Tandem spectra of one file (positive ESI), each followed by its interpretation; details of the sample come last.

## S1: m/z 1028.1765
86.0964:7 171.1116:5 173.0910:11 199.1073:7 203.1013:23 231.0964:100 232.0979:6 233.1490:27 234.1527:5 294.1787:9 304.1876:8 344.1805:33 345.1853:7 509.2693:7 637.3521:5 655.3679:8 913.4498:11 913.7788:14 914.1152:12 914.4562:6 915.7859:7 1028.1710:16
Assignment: Low-mass fragments fit 173.0910 C7H13N2O3+, 86.0964 C5H12N+. It comes off at 4.9 min.

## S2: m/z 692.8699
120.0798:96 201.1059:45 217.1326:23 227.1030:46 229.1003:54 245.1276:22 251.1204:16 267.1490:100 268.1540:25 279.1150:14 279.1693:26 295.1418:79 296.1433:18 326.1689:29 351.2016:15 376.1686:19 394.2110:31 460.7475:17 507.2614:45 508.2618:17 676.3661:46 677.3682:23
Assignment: Low-mass fragments fit 120.0798 C8H10N+. Possible markers: 120.0798 (phenylalanine immonium). It comes off at 4.8 min.

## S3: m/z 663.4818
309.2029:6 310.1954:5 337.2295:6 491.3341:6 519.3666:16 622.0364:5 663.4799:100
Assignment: Likely formula C37H68O8 ([M+Na]+, ion C37H68NaO8+). A better scan would help confirm this. It comes off at 11.2 min.
Fragment ions: 663.4799 precursor | 519.3666 C29H52NaO6+ | 491.3341 C27H48NaO6+ | 309.2029 C16H30NaO4+

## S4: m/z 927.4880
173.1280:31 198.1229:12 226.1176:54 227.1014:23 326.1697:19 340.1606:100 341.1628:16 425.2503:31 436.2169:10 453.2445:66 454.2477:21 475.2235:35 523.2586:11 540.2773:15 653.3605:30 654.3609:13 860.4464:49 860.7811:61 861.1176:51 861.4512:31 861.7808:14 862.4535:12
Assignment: Unknown. It comes off at 5.2 min.

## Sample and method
Source given for the study: food metagenome
MS platform: maXis
Method: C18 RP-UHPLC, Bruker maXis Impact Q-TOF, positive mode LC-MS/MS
Material: food and beverage
Extract: ethanol
Project: Global Foodomics dataset 3500
